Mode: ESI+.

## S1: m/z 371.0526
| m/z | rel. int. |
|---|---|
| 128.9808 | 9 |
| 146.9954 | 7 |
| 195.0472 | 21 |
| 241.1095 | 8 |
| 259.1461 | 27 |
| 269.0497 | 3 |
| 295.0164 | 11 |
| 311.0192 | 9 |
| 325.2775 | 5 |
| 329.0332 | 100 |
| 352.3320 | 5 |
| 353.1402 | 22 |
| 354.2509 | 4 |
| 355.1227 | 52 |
Likely metal adduct ion. A better scan would help confirm this. Retention 2587 s.

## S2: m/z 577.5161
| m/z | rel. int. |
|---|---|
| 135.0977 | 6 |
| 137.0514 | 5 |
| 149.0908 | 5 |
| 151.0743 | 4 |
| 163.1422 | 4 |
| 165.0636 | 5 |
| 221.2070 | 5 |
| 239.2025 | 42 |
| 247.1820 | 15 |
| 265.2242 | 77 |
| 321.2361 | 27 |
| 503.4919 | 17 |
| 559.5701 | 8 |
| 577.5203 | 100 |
Composition C37H69O4+; not identified further. A better scan would help confirm this. Retention 2604 s.

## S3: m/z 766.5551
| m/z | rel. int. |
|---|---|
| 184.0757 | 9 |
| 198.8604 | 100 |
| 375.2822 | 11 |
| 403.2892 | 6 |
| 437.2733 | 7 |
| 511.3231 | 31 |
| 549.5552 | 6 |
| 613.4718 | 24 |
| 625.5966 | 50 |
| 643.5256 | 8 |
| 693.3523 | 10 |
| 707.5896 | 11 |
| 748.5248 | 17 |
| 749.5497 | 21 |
Tentative composition C40H81NO10P+. Retention 2608 s.

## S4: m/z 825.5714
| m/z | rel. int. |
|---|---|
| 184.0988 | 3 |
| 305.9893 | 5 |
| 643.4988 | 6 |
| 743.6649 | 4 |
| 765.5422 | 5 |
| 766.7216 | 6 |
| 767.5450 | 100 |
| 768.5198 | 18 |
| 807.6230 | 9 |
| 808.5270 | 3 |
Tentative composition C45H82N2O9P+. Retention 2609 s.
Annotated peaks: m/z 767.5450 C43H78NO8P+• | m/z 765.5422 C44H78O8P+ loss of CH4N2O

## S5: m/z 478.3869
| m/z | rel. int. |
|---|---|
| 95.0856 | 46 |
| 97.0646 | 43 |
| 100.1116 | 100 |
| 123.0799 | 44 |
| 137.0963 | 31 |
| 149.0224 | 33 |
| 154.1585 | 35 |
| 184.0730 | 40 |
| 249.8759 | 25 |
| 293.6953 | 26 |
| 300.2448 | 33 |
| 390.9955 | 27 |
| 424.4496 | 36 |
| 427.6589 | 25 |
By mass alone: 154.1585 C10H20N+, 137.0963 C9H13O+, 100.1116 C6H14N+, 97.0646 C6H9O+, 95.0856 C7H11+. Candidate ion formulas, none certain: C29H52NO4+ (score 0.50, explains 57%). Retention 2611 s.

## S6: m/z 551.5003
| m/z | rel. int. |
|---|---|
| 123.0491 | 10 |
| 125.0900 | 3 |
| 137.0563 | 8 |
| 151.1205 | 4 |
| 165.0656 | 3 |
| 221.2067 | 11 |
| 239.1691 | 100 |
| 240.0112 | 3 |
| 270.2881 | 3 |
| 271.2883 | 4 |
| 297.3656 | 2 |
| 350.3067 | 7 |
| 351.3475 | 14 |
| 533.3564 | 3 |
Composition C35H67O4+; not identified further. A better scan would help confirm this. Retention 2615 s.

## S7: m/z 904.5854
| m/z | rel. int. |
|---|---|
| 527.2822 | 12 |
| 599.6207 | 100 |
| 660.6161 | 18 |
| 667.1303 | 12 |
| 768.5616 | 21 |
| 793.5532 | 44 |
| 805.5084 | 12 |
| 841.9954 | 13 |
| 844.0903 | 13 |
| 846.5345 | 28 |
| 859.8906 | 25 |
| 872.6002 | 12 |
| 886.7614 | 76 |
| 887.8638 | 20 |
Tentative composition C47H87NO13P+. Retention 2617 s.

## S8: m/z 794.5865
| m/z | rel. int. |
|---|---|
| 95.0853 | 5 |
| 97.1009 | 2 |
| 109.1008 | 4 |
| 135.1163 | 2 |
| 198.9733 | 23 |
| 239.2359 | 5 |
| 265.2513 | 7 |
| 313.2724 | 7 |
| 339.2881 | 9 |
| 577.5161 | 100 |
Tentative composition C42H85NO10P+. Retention 2623 s.
Annotated peaks: m/z 577.5161 C37H69O4+ | m/z 339.2881 C21H39O3+ | m/z 313.2724 C19H37O3+ | m/z 265.2513 C18H33O+ | m/z 239.2359 C16H31O+ | m/z 95.0853 C7H11+

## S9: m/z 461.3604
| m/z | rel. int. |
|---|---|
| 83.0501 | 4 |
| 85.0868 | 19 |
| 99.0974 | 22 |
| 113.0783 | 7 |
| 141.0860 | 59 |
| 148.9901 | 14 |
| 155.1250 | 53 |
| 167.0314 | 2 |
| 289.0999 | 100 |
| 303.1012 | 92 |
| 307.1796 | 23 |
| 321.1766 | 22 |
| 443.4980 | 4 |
Tentative composition C29H49O4+. A better scan would help confirm this. Some main peaks are unassigned, so the spectrum may be mixed. Retention 2630 s.

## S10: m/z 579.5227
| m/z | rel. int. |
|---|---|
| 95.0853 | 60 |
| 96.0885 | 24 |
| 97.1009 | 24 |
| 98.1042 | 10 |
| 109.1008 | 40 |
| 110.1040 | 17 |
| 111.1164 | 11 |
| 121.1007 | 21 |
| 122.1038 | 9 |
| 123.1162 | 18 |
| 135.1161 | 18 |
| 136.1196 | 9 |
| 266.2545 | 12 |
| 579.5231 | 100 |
By mass alone: 135.1161 C10H15+, 123.1162 C9H15+, 121.1007 C9H13+, 111.1164 C8H15+, 109.1008 C8H13+, 97.1009 C7H13+, 95.0853 C7H11+. Retention 2631 s.

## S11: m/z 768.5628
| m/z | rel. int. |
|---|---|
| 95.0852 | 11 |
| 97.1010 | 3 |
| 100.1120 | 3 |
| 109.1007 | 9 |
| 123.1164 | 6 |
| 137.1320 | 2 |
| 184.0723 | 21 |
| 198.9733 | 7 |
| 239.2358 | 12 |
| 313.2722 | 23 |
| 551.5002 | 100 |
By mass alone: 123.1164 C9H15+, 109.1007 C8H13+, 95.0852 C7H11+. Retention 2632 s.

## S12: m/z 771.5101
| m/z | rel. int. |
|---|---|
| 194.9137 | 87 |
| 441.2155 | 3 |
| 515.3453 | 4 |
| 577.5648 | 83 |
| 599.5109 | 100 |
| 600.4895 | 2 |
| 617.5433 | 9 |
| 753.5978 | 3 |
Tentative composition C42H76O10P+. Retention 2634 s.

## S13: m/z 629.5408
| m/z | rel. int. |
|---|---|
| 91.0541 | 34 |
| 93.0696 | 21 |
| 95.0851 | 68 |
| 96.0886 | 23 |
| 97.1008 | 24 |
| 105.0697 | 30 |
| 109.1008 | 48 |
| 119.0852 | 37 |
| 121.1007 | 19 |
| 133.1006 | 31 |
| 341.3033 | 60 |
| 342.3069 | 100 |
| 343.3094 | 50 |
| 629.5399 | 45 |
By mass alone: 133.1006 C10H13+, 121.1007 C9H13+, 119.0852 C9H11+, 109.1008 C8H13+, 105.0697 C8H9+, 97.1008 C7H13+, 95.0851 C7H11+, 93.0696 C7H9+, 91.0541 C7H7+. Commonly read as 91.0541 (benzyl or tropylium), though other structures fit. Retention 2638 s.

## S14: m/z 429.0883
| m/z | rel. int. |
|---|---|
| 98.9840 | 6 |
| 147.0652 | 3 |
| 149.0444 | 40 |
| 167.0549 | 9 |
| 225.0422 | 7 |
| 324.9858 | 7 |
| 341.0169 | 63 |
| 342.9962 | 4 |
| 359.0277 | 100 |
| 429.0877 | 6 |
Likely siloxane background ion. Retention 2654 s.

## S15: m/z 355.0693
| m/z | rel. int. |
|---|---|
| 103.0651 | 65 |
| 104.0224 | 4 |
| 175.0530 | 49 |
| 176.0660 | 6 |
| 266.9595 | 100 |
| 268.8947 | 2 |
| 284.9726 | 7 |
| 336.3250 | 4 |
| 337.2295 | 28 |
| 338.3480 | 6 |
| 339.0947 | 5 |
Likely siloxane background ion. A better scan would help confirm this. Retention 2659 s.

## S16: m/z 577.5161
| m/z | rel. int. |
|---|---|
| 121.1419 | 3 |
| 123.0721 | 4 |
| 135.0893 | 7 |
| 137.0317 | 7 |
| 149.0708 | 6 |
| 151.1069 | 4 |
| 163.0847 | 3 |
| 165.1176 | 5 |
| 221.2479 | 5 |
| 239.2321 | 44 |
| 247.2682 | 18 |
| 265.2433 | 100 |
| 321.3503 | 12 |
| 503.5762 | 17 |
Composition C37H69O4+; not identified further. A better scan would help confirm this. Some main peaks are unassigned, so the spectrum may be mixed. Retention 2665 s.

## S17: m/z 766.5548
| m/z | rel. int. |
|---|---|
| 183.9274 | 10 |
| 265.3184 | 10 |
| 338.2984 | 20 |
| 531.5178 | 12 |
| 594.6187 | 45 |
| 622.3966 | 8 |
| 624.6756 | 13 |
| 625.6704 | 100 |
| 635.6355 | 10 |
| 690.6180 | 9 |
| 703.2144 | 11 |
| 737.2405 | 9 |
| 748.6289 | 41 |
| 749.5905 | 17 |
Tentative composition C40H81NO10P+. Some main peaks are unassigned, so the spectrum may be mixed. Retention 2669 s.

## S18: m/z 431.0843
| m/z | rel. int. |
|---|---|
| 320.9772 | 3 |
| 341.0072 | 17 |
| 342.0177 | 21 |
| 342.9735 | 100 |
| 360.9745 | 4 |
Candidate ion formulas, none certain: C15H19N4O9S+ (score 0.42, explains 78%). Retention 2671 s.

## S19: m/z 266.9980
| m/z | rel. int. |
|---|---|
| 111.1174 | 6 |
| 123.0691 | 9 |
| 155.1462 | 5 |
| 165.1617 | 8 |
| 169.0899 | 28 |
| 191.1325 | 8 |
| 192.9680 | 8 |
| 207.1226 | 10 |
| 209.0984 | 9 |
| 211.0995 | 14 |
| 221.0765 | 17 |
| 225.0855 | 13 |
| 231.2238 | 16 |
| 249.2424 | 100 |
Likely inorganic or metal-containing ion. A better scan would help confirm this. Retention 2673 s.

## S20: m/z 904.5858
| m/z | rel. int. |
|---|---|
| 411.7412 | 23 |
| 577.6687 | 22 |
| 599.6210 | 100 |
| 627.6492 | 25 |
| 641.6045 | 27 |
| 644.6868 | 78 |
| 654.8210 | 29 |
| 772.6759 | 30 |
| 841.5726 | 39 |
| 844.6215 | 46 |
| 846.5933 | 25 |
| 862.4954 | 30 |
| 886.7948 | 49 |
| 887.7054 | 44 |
Tentative composition C47H87NO13P+. Some main peaks are unassigned, so the spectrum may be mixed. Retention 2676 s.

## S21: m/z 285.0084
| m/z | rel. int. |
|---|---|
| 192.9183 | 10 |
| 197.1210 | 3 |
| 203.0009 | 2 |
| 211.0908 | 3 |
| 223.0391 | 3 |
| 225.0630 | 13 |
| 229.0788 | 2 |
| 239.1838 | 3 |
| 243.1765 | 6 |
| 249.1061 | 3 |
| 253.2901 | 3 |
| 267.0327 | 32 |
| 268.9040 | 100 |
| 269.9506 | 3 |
Likely inorganic or metal-containing ion. A better scan would help confirm this. Retention 2678 s.

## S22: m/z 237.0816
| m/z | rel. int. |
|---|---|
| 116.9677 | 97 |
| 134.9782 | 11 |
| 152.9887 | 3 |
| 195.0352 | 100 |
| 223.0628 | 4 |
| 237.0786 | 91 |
Reads as calcium adduct ion (CaC8H21O3S+). Retention 2678 s.

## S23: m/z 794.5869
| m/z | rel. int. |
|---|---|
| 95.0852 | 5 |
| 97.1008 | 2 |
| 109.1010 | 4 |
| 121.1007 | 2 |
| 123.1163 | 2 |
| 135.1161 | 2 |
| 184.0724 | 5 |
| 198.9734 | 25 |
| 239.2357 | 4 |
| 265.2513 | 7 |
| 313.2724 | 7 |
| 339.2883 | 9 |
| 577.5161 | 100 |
Tentative composition C42H85NO10P+. Retention 2688 s.
Annotated peaks: m/z 577.5161 C37H69O4+ | m/z 339.2883 C21H39O3+ | m/z 313.2724 C19H37O3+ | m/z 265.2513 C18H33O+ | m/z 239.2357 C16H31O+ | m/z 184.0724 C5H15NO4P+ | m/z 95.0852 C7H11+

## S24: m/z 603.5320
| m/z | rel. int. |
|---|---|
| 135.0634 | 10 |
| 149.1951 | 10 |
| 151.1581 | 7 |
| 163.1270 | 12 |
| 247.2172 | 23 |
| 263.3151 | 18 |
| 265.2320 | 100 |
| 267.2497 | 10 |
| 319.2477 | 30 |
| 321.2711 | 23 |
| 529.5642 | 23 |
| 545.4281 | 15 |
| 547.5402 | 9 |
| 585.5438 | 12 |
Tentative composition C39H71O4+. A better scan would help confirm this. Some main peaks are unassigned, so the spectrum may be mixed. Retention 2691 s.

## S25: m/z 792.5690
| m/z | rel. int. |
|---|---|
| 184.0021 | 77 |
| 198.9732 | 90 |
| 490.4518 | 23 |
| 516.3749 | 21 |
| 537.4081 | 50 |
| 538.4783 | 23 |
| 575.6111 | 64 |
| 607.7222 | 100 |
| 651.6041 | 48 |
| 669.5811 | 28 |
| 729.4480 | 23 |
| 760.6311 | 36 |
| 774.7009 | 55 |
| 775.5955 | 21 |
Tentative composition C42H83NO10P+. A better scan would help confirm this. Retention 2705 s.

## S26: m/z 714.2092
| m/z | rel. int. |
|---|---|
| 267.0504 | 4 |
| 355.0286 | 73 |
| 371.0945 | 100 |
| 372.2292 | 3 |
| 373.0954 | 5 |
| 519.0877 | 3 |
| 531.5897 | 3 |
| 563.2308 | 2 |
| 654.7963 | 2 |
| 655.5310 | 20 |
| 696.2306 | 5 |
Candidate ion formulas, none certain: C24H46NO19P2+ (score 0.10, explains 64%). Retention 2709 s.

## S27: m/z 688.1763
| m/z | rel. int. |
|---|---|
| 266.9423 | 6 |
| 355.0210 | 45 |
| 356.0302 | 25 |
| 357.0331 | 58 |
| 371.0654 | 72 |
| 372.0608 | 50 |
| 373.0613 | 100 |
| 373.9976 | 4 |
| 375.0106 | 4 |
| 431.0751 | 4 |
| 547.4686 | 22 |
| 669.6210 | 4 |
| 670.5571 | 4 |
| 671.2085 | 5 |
Likely siloxane background ion. A better scan would help confirm this. Retention 2711 s.

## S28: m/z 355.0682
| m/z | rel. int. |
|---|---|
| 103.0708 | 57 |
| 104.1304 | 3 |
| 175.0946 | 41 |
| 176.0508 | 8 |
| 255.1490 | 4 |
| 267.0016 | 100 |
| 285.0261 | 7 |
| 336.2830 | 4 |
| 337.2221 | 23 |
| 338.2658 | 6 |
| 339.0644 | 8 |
Likely siloxane background ion. A better scan would help confirm this. Retention 2719 s.

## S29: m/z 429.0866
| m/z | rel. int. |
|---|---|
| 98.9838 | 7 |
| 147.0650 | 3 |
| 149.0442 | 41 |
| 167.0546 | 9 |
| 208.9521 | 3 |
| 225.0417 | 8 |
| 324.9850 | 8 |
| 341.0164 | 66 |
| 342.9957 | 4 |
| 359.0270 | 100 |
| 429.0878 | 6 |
Likely siloxane background ion. Retention 2721 s.

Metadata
Sample origin: Mus musculus
Acquired on: LTQ Orbitrap Velos Pro
This injection: material: lung; time: 2 days; method: lipidomics LC-MS/MS positive mode, LTQ Orbitrap Velos Pro
Dataset: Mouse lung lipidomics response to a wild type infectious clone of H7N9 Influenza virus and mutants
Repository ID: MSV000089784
